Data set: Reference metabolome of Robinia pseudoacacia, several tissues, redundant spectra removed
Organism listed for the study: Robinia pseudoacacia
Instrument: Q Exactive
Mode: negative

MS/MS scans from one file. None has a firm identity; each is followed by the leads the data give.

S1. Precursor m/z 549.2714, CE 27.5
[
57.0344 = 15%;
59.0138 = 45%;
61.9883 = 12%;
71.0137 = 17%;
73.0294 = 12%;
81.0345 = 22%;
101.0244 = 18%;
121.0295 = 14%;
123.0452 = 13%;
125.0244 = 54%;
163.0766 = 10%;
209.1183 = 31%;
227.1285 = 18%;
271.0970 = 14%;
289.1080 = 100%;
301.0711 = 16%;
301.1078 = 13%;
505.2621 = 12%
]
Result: Low-mass fragments fit 125.0244 C6H5O3-, 123.0452 C7H7O2-, 101.0244 C4H5O3-, 81.0345 C5H5O-, 73.0294 C3H5O2-, 71.0137 C3H3O2-, 59.0138 C2H3O2-, 57.0344 C3H5O-. Ranked ion formulas (unconfirmed): C30H37N4O6-, score 0.13.

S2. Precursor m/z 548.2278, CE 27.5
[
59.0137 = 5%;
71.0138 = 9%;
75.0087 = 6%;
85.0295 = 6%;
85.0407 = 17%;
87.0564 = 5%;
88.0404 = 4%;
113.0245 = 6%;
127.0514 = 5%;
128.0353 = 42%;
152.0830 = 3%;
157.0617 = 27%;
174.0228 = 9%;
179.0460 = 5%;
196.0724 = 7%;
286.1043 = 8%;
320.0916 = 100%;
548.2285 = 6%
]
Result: Low-mass fragments fit 157.0617 C6H9N2O3-, 128.0353 C5H6NO3-, 113.0245 C5H5O3-, 87.0564 C3H7N2O-, 85.0407 C3H5N2O-, 85.0295 C4H5O2-, 75.0087 C2H3O3-, 71.0138 C3H3O2-, 59.0137 C2H3O2-. Ranked ion formulas (unconfirmed): C23H38N3O10S-, score 0.11.

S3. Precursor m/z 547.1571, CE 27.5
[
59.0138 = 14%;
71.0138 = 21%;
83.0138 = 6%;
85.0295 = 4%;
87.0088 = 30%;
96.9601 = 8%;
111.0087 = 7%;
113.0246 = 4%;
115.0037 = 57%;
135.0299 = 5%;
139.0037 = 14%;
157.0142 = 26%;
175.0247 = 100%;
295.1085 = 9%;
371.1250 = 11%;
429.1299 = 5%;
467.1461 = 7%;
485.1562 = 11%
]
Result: Tentative composition C25H27N2O12-. Estimated probability 0.71.
Peak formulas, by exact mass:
- m/z 59.0138 C2H3O2-
- m/z 71.0138 C3H3O2-
- m/z 83.0138 C4H3O2-
- m/z 85.0295 C4H5O2-
- m/z 87.0088 C3H3O3-
- m/z 111.0087 C5H3O3-
- m/z 113.0246 C5H5O3-
- m/z 115.0037 C4H3O4-
- m/z 135.0299 C4H7O5-
- m/z 157.0142 C6H5O5-
- m/z 175.0247 C6H7O6-
- m/z 295.1085 C17H15N2O3-
- m/z 371.1250 C19H19N2O6-
- m/z 429.1299 C21H21N2O8-
- m/z 467.1461 C24H23N2O8-
- m/z 485.1562 C24H25N2O9-

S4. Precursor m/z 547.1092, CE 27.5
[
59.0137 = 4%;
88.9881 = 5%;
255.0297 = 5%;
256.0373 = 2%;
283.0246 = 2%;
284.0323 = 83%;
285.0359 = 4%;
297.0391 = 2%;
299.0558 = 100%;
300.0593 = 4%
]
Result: Likely Chrysoeriol 7-O-(6''-malonyl-glucoside), COc1cc(-c2cc(=O)c3c(O)cc(OC4OC(COC(=O)CC(=O)O)C(O)C(O)C4O)cc3o2)ccc1O or a close isomer (C25H24O14, [M-H]-). Estimated probability 0.87.
Peak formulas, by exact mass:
- m/z 59.0137 C2H3O2-
- m/z 88.9881 C2HO4-
- m/z 284.0323 C15H8O6-•
- m/z 299.0558 C16H11O6-

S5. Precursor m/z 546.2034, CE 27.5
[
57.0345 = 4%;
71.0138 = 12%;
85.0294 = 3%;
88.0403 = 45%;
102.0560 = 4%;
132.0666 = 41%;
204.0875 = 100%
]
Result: Ranked ion formulas (unconfirmed): C20H36NO16-, score 0.84; C33H28N3O5-, score 0.10. If right, neutral C19H35NO14, [M+HCOO]-. If C20H36NO16-: assigned ions: 204.0875 C8H14NO5-, 132.0666 C5H10NO3-, 102.0560 C4H8NO2-, 88.0403 C3H6NO2-, 71.0138 C3H3O2-, 57.0345 C3H5O-.

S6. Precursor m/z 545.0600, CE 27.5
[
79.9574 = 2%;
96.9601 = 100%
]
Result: Ranked ion formulas (unconfirmed): C21H21O15S-, score 0.82. If right, neutral C21H22O15S, [M-H]-.

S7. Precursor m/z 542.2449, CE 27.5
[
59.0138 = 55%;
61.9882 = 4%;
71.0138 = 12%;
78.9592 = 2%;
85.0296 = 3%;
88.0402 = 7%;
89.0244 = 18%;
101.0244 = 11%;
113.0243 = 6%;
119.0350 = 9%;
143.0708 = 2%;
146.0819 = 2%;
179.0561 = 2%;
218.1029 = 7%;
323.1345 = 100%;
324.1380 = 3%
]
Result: Low-mass fragments fit 113.0243 C5H5O3-, 101.0244 C4H5O3-, 89.0244 C3H5O3-, 88.0402 C3H6NO2-, 71.0138 C3H3O2-, 59.0138 C2H3O2-. Possible markers: 89.0244 (lactate).

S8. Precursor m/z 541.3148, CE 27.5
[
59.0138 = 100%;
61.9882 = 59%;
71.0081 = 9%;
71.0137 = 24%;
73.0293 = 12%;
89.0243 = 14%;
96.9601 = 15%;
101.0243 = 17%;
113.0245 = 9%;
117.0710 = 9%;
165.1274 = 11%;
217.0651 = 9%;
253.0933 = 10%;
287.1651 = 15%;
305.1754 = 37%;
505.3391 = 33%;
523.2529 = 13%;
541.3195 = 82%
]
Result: Losses from the precursor: HCl to 505.3391. Low-mass fragments fit 117.0710 C9H9-, 113.0245 C5H5O3-, 101.0243 C4H5O3-, 89.0243 C3H5O3-, 73.0293 C3H5O2-, 71.0137 C3H3O2-, 59.0138 C2H3O2-.

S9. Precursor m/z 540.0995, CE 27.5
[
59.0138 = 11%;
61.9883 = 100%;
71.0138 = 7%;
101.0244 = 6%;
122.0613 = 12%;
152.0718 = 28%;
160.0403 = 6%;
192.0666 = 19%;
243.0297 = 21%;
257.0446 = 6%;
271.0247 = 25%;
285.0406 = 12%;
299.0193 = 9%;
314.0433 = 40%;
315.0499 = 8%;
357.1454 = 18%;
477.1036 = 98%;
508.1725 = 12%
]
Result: Low-mass fragments fit 152.0718 C8H10NO2-, 122.0613 C7H8NO-, 101.0244 C4H5O3-, 71.0138 C3H3O2-, 59.0138 C2H3O2-.

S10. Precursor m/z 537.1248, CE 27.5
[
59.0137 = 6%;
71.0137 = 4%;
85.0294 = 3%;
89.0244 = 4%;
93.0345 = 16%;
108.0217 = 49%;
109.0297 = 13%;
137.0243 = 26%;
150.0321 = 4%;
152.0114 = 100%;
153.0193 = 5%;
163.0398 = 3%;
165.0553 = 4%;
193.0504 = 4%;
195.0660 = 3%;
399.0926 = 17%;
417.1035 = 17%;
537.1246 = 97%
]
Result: Likely O=C(OCC1(O)COC(OC2C(Oc3ccc(O)c(C(=O)O)c3)OCC(O)C2O)C1O)c1ccc(O)cc1 or a close isomer (C24H26O14, [M-H]-). Estimated probability 0.72.
Structure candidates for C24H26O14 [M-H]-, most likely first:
- 0.72 O=C(OCC1(O)COC(OC2C(Oc3ccc(O)c(C(=O)O)c3)OCC(O)C2O)C1O)c1ccc(O)cc1
- 0.28 none of these
Peak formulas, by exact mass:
- m/z 59.0137 C2H3O2-
- m/z 71.0137 C3H3O2-
- m/z 93.0345 C6H5O-
- m/z 108.0217 C6H4O2-•
- m/z 109.0297 C6H5O2-
- m/z 137.0243 C7H5O3-
- m/z 152.0114 C7H4O4-•
- m/z 153.0193 C7H5O4-
- m/z 165.0553 C9H9O3-
- m/z 193.0504 C10H9O4-
- m/z 399.0926 C17H19O11-
- m/z 417.1035 C17H21O12-
- m/z 537.1246 C24H25O14- (precursor)

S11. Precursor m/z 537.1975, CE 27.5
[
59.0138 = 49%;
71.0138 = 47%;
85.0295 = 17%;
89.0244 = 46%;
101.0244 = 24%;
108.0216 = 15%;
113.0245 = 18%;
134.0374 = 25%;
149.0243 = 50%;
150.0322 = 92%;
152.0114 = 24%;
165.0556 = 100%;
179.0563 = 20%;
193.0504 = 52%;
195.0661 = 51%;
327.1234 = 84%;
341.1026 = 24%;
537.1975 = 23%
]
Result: [M-H]- of C26H34O12; a weak lead is COc1cc(C(O)C(COC2OC(CO)C(O)C(O)C2O)Oc2ccc(C=CCO)cc2OC)ccc1O or something close to it. Estimated probability 0.50.
Peak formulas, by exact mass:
- m/z 59.0138 C2H3O2-
- m/z 71.0138 C3H3O2-
- m/z 85.0295 C4H5O2-
- m/z 89.0244 C3H5O3-
- m/z 101.0244 C4H5O3-
- m/z 108.0216 C6H4O2-•
- m/z 113.0245 C5H5O3-
- m/z 134.0374 C8H6O2-•
- m/z 149.0243 C8H5O3-
- m/z 150.0322 C8H6O3-•
- m/z 152.0114 C7H4O4-•
- m/z 165.0556 C9H9O3-
- m/z 179.0563 C6H11O6-
- m/z 193.0504 C10H9O4-
- m/z 195.0661 C10H11O4-
- m/z 327.1234 C19H19O5-
- m/z 341.1026 C19H17O6-
- m/z 537.1975 C26H33O12- (precursor)

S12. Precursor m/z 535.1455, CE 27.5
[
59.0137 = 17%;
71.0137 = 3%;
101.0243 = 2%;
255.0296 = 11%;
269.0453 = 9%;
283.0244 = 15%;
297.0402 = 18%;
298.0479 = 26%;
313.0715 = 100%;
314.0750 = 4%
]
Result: Ion C25H27O13-, likely [M+CH3COO]- of C23H24O11; structure open. Estimated probability 0.71.
Peak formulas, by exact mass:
- m/z 59.0137 C2H3O2-
- m/z 269.0453 C15H9O5-
- m/z 297.0402 C16H9O6-
- m/z 298.0479 C16H10O6-•
- m/z 313.0715 C17H13O6-

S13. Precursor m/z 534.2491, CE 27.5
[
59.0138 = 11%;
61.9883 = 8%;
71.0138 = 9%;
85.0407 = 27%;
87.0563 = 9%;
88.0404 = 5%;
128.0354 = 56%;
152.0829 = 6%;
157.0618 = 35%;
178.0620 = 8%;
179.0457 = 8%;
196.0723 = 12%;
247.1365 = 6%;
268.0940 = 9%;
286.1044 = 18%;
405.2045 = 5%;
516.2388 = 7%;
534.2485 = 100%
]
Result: Losses from the precursor: H2O to 516.2388. Low-mass fragments fit 157.0618 C6H9N2O3-, 152.0829 C7H10N3O-, 128.0354 C5H6NO3-, 88.0404 C3H6NO2-, 87.0563 C3H7N2O-, 85.0407 C3H5N2O-, 71.0138 C3H3O2-, 59.0138 C2H3O2-. Ranked ion formulas (unconfirmed): C23H40N3O9S-, score 0.47.

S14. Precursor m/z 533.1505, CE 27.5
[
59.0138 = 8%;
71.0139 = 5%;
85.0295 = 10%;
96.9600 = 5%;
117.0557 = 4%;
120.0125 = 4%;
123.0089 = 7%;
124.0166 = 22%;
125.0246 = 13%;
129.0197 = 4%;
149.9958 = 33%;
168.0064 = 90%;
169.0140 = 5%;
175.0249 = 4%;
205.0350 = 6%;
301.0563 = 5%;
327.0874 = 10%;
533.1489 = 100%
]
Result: Low-mass fragments fit 125.0246 C6H5O3-, 85.0295 C4H5O2-, 71.0139 C3H3O2-, 59.0138 C2H3O2-. Ranked ion formulas (unconfirmed): C27H25N4O6S-, score 0.22.

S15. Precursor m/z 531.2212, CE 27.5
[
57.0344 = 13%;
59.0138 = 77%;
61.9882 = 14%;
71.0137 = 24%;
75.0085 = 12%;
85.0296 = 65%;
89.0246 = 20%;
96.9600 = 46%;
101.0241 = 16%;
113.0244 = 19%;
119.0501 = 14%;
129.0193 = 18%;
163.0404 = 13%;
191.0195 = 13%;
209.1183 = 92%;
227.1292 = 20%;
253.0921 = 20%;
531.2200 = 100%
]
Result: Low-mass fragments fit 119.0501 C8H7O-, 113.0244 C5H5O3-, 101.0241 C4H5O3-, 89.0246 C3H5O3-, 85.0296 C4H5O2-, 75.0085 C2H3O3-, 71.0137 C3H3O2-, 59.0138 C2H3O2-, 57.0344 C3H5O-. Possible markers: 113.0244 (hexuronic acid or hexose fragment), 89.0246 (lactate).

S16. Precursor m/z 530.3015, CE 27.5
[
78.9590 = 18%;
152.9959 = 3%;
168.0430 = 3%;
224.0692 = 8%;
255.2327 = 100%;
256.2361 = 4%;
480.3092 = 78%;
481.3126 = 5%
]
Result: Likely the lipid LPC 16:0 (C24H50NO7P, [M+Cl]-). Estimated probability 0.85.
Peak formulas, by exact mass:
- m/z 255.2327 C16H31O2-

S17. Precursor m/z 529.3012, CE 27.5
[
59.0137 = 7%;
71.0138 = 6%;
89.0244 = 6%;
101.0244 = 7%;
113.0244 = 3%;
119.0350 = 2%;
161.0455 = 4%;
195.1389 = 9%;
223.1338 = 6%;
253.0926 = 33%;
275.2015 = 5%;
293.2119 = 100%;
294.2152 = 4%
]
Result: Tentatively the lipid MGMG 18:3;O (C27H46O10, [M-H]-). Estimated probability 0.59.
Peak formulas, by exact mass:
- m/z 59.0137 C2H3O2-
- m/z 71.0138 C3H3O2-
- m/z 89.0244 C3H5O3-
- m/z 101.0244 C4H5O3-
- m/z 195.1389 C12H19O2-
- m/z 223.1338 C13H19O3-
- m/z 253.0926 C9H17O8-
- m/z 275.2015 C18H27O2-
- m/z 293.2119 C18H29O3-

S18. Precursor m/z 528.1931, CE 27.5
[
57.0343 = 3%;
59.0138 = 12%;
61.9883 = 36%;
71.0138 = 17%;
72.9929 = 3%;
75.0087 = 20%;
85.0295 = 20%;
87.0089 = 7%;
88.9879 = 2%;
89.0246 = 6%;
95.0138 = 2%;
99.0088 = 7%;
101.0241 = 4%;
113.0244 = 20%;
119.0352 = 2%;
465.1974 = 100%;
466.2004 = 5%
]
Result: Ranked ion formulas (unconfirmed): C20H34NO15-, score 0.88; C33H26N3O4-, score 0.10. If C20H34NO15-: fragment formulas: 113.0244 C5H5O3-, 101.0241 C4H5O3-, 99.0088 C4H3O3-, 89.0246 C3H5O3-, 87.0089 C3H3O3-, 85.0295 C4H5O2-, 75.0087 C2H3O3-, 71.0138 C3H3O2-, 59.0138 C2H3O2-.

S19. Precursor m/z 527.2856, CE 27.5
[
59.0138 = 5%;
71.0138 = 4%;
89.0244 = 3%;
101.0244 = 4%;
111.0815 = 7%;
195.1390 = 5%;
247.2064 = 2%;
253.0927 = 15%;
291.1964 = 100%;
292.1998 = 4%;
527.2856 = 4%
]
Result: Ion C27H43O10-, likely [M-H]- of C27H44O10; structure open. Class: Fatty Acyls. Estimated probability 0.86.
Peak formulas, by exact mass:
- m/z 59.0138 C2H3O2-
- m/z 111.0815 C7H11O-
- m/z 195.1390 C12H19O2-
- m/z 253.0927 C9H17O8-
- m/z 291.1964 C18H27O3-
- m/z 527.2856 C27H43O10- (precursor)

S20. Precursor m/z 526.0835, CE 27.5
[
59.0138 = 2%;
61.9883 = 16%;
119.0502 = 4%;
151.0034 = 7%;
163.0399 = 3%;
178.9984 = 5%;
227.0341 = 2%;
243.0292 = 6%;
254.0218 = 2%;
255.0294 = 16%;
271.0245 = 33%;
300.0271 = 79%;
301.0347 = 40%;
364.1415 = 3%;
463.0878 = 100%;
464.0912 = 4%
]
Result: Ranked ion formulas (unconfirmed): C21H25BrN3O8-, score 0.09.

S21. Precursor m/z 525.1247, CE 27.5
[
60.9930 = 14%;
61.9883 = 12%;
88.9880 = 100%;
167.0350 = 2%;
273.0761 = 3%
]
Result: Tentative composition C23H25O14-. Estimated probability 0.58.
Peak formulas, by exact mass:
- m/z 60.9930 CHO3-
- m/z 88.9880 C2HO4-

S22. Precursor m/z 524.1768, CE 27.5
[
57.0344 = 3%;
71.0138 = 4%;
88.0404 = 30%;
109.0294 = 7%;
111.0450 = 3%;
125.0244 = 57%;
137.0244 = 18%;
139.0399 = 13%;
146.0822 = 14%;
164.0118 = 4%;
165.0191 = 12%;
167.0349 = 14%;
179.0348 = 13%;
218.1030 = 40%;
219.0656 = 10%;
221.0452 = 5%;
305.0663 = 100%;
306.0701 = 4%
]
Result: Ranked ion formulas (unconfirmed): C24H30NO12-, score 0.88. If right, neutral C24H31NO12, [M-H]-. If C24H30NO12-: main product ions: 305.0663 C15H13O7-, 221.0452 C11H9O5-, 218.1030 C9H16NO5-, 179.0348 C9H7O4-, 167.0349 C8H7O4-, 165.0191 C8H5O4-, 146.0822 C6H12NO3-, 139.0399 C7H7O3-, 137.0244 C7H5O3-, 125.0244 C6H5O3-, 109.0294 C6H5O2-, 88.0404 C3H6NO2-.

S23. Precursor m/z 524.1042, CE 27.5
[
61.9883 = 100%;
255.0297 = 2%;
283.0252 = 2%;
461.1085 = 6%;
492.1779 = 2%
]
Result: Ranked ion formulas (unconfirmed): C22H22NO14-, score 0.88.

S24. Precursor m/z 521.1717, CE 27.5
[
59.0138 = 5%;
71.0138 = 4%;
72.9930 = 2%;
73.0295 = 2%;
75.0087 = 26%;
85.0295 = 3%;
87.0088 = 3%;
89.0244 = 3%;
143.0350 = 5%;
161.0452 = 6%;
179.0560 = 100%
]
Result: Tentative composition C18H33O17-. Estimated probability 0.67.
Peak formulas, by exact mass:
- m/z 59.0138 C2H3O2-
- m/z 75.0087 C2H3O3-
- m/z 143.0350 C6H7O4-
- m/z 161.0452 C6H9O5-
- m/z 179.0560 C6H11O6-

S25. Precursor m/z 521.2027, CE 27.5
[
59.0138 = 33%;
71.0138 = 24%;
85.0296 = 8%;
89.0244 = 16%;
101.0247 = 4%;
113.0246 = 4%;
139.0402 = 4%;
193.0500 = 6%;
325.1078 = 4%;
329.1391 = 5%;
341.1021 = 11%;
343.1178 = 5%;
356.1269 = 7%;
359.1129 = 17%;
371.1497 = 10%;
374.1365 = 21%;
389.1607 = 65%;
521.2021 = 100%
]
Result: [M-H]- of C26H34O11; a weak lead is COc1cc2c(cc1O)C(c1cc(OC)c(O)c(OC)c1)C(COC1OCC(O)C(O)C1O)C(CO)C2 or something close to it. Class: Lignan glycosides. Estimated probability 0.50.
Peak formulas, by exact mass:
- m/z 59.0138 C2H3O2-
- m/z 71.0138 C3H3O2-
- m/z 85.0296 C4H5O2-
- m/z 89.0244 C3H5O3-
- m/z 101.0247 C4H5O3-
- m/z 113.0246 C5H5O3-
- m/z 139.0402 C7H7O3-
- m/z 325.1078 C19H17O5-
- m/z 329.1391 C19H21O5-
- m/z 356.1269 C20H20O6-•
- m/z 371.1497 C21H23O6-
- m/z 374.1365 C20H22O7-•
- m/z 389.1607 C21H25O7-
- m/z 521.2021 C26H33O11- (precursor)
